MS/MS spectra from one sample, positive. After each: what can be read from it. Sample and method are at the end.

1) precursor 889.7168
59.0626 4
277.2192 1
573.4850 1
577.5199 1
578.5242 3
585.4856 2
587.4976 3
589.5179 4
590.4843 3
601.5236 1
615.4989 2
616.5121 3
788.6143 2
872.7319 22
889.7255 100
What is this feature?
Ion formula probably C56H98NaO6+. Another ion of the same compound would help confirm this. Eluted at 10.2 min.

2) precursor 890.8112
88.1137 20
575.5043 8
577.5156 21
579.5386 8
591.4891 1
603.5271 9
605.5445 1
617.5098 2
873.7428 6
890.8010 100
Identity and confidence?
The ion is C56H108NO6+. This scan alone may not settle the call. Eluted at 10.2 min.

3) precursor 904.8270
74.0984 2
88.1141 3
102.1289 38
575.5023 3 C37H67O4+
577.5073 2
602.5098 2
603.5381 4 C39H71O4+
886.8654 5
887.7099 3
904.8315 100 C57H110NO6+ precursor
Identity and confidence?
Ion formula probably C57H110NO6+. This scan alone may not settle the call. Estimated probability 0.86. Eluted at 10.2 min.

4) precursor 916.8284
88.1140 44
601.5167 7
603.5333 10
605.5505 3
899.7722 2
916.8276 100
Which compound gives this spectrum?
Ion formula probably C58H110NO6+. This scan alone may not settle the call. Eluted at 10.2 min.

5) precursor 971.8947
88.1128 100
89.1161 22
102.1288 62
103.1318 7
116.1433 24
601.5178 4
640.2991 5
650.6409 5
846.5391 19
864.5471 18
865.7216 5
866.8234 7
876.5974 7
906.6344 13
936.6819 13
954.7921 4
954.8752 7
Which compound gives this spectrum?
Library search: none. No formula scored well. Low-mass fragments fit 116.1433 C7H18N+, 102.1288 C6H16N+, 88.1128 C5H14N+. Eluted at 10.3 min.

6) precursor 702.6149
147.1160 5 C11H15+
369.3499 36 C27H45+
381.3520 45 C28H45+
383.3673 100 C28H47+
685.5807 5
702.6157 41 C48H80NO2+ precursor
What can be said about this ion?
[M+NH4]+ of C48H76O2; a weak lead is SE 28:1/20:5, CCC=CCC=CCC=CCC=CCC=CCCCC(=O)OC1CCC2(C)C(=CCC3C2CCC2(C)C(C(C)CCC(C)C(C)C)CCC32)C1 or something close to it. Likely class: Steroids and steroid derivatives. Estimated probability 0.55. Eluted at 10.6 min.
Candidates for C48H76O2 [M+NH4]+, with the chance of each: SE 28:1/20:5, CCC=CCC=CCC=CCC=CCC=CCCCC(=O)OC1CCC2(C)C(=CCC3C2CCC2(C)C(C(C)CCC(C)C(C)C)CCC32)C1, p=0.55; something else, p=0.45

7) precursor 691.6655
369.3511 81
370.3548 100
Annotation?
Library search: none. Candidate ion formulas, none certain: C44H87N2O3+, score 0.22. Eluted at 10.7 min.

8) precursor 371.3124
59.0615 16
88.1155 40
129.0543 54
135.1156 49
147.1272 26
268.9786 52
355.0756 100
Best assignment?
Ion formula probably C22H43O4+. This spectrum alone may not be enough to confirm it. Eluted at 11.3 min.

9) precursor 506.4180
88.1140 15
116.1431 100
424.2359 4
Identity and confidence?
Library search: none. Candidate ion formulas, none certain: C31H56NO4+, score 0.47. Low-mass fragments fit 116.1431 C7H18N+. Eluted at 11.3 min.

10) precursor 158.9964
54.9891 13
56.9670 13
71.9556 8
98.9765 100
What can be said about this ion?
Likely inorganic or metal-containing ion. Estimated probability 0.80. Eluted at 11.5 min.

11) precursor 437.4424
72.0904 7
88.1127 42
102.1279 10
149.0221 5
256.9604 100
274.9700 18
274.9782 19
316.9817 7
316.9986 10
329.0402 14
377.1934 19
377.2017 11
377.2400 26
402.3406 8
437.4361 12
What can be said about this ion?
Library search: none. No formula scored well. Low-mass fragments fit 102.1279 C6H16N+, 88.1127 C5H14N+. Eluted at 11.5 min.

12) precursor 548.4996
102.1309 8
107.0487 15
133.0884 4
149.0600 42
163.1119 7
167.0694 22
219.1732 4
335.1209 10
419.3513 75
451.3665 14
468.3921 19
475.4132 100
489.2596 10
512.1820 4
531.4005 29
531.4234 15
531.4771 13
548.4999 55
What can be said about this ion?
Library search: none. Candidate ion formulas, none certain: C35H66NO3+, score 0.77. If C35H66NO3+: fragments: 531.4771 C35H63O3+, 475.4132 C31H55O3+, 419.3513 C27H47O3+, 219.1732 C15H23O+, 167.0694 C9H11O3+, 163.1119 C11H15O+, 149.0600 C9H9O2+, 107.0487 C7H7O+. Precursor loses NH3 to 531.4771. Eluted at 11.6 min.

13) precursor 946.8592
647.5751 29 C45H75O2+
649.5892 100 C45H77O2+
946.8561 79 C63H112NO4+ precursor
Annotation?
Ion formula probably C63H112NO4+. Estimated probability 0.64. Eluted at 11.7 min.
Candidates for C63H108O4 [M+NH4]+, with the chance of each: CCCCCC=CCC=CCCCCCCCC(=O)OC(CC=CCCCCCCCC(=O)OC1CCC2(C)C(=CCC3C2CCC2(C)C(C(C)CCCC(C)C)CCC32)C1)CCCCCC (in silico), p=0.20; something else, p=0.80

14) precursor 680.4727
439.1994 6
495.2634 21 C30H40O4P+
551.3339 24
607.3896 29 C38H56O4P+ (C4H11N lost)
663.4543 100 C42H64O4P+ (NH3 lost)
680.4828 13 C42H67NO4P+ precursor
Best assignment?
Likely Tris(2,4-di-tert-butylphenyl)phosphate, CC(C)(C)c1ccc(OP(=O)(Oc2ccc(C(C)(C)C)cc2C(C)(C)C)Oc2ccc(C(C)(C)C)cc2C(C)(C)C)c(C(C)(C)C)c1 or a close isomer (C42H63O4P, [M+NH4]+). Estimated probability 0.78. Eluted at 11.9 min.
Candidates for C42H63O4P [M+NH4]+, with the chance of each: Tris(2,4-di-tert-butylphenyl)phosphate, CC(C)(C)c1ccc(OP(=O)(Oc2ccc(C(C)(C)C)cc2C(C)(C)C)Oc2ccc(C(C)(C)C)cc2C(C)(C)C)c(C(C)(C)C)c1, p=0.36; tris(3,5-ditert-butylphenyl) phosphate, CC(C)(C)c1cc(OP(=O)(Oc2cc(C(C)(C)C)cc(C(C)(C)C)c2)Oc2cc(C(C)(C)C)cc(C(C)(C)C)c2)cc(C(C)(C)C)c1, p=0.04; something else, p=0.60

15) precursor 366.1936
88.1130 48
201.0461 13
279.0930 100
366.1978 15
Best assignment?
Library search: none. Candidate ion formulas, none certain: C25H24N3+, score 0.13. Low-mass fragments fit 88.1130 C5H14N+. Eluted at 12.0 min.

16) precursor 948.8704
649.5898 19 C45H77O2+
651.6055 100 C45H79O2+
948.8724 70 C63H114NO4+ precursor
What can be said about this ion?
C63H114NO4+; most likely C63H110O4 as [M+NH4]+. No structure assigned. Estimated probability 0.74. Eluted at 12.0 min.
Candidates for C63H110O4 [M+NH4]+, with the chance of each: CCCCCC=CCC=CCCCCCCCC(=O)OC(CCCCCC)CCCCCCCCCCC(=O)OC1CCC2(C)C(=CCC3C2CCC2(C)C(C(C)CCCC(C)C)CCC32)C1 (in silico), p=0.19; something else, p=0.81

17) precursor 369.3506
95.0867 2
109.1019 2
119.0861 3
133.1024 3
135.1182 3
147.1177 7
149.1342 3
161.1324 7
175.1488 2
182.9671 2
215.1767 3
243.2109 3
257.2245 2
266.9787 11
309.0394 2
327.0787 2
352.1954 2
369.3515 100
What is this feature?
The ion is C27H45+. Eluted at 12.1 min.

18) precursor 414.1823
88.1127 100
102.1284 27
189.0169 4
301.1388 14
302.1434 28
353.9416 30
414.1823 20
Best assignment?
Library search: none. No formula scored well. Low-mass fragments fit 102.1284 C6H16N+, 88.1127 C5H14N+. Eluted at 12.9 min.

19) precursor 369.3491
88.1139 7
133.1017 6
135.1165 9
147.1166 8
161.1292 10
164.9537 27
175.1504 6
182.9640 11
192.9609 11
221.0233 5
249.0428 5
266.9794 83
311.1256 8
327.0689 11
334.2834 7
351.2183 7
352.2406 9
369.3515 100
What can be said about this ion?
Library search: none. No formula scored well. Low-mass fragments fit 147.1166 C11H15+, 135.1165 C10H15+, 133.1017 C10H13+. Eluted at 13.6 min.

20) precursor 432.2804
88.1140 12
89.0600 10 C4H9O2+
102.1281 6
107.0844 5
119.0860 40 C9H11+
133.0864 15 C6H13O3+
135.0814 18 C9H11O+
177.1108 8
281.1384 5
415.2135 78
415.2520 100 C18H39O10+ (NH3 lost)
432.2782 73 C18H42NO10+ precursor
What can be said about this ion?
Ion formula probably C18H42NO10+. This spectrum alone may not be enough to confirm it. Estimated probability 0.75. Eluted at 13.7 min.
Candidates for C18H38O10 [M+NH4]+, with the chance of each: Nonaethylene glycol, OCCOCCOCCOCCOCCOCCOCCOCCOCCO, p=0.48; something else, p=0.52

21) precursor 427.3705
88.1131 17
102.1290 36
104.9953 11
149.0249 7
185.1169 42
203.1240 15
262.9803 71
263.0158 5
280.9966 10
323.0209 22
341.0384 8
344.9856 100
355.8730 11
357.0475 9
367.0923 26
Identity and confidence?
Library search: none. No formula scored well. Low-mass fragments fit 102.1290 C6H16N+, 88.1131 C5H14N+. Eluted at 13.8 min.

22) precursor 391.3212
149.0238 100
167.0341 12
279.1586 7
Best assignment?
C25H43O3+; most likely C25H42O3 as [M+H]+. No structure assigned. Eluted at 13.9 min.

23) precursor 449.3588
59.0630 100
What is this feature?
The ion is C26H50NaO4+. Another ion of the same compound would help confirm this. Eluted at 15.1 min.

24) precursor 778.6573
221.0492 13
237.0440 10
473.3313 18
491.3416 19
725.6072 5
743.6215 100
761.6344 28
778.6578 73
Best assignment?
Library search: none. No formula scored well. Precursor loses NH3 to 761.6344, H2O + NH3 to 743.6215. Eluted at 15.6 min.

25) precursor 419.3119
57.0730 5
71.0873 11
85.1013 9 C6H13+
88.1117 7
127.1490 7 C9H19+
149.0235 100 C8H5O3+
167.0332 5 C8H7O4+
257.0011 6
275.0078 5
275.1646 8 C17H23O3+
293.1770 5 C17H25O4+
298.9612 6
314.9654 10
358.9424 6
384.3158 4
384.3333 6
402.3412 8
419.3145 61 C26H43O4+ precursor
Identity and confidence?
Ion formula probably C26H43O4+. This spectrum alone may not be enough to confirm it. Estimated probability 0.64. Eluted at 15.8 min.
Candidates for C26H42O4 [M+H]+, with the chance of each: Diisononyl phthalate, CC(C)CCCCCCOC(=O)c1ccccc1C(=O)OCCCCCCC(C)C, p=0.21; Bis(3,5,5-trimethylhexyl) phthalate, CC(CCOC(=O)c1ccccc1C(=O)OCCC(C)CC(C)(C)C)CC(C)(C)C, p=0.05; something else, p=0.74

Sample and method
Organism or sample type: Homo sapiens
Study design: Plasma lipidomics of patients with metabolic syndrome across several clinic visits, compared with control subjects. Pooled plasma, experiment pools and lipid standards serve as quality controls.
Sample: time: visit 4; clinical group: metabolic syndrome; material: plasma
Project: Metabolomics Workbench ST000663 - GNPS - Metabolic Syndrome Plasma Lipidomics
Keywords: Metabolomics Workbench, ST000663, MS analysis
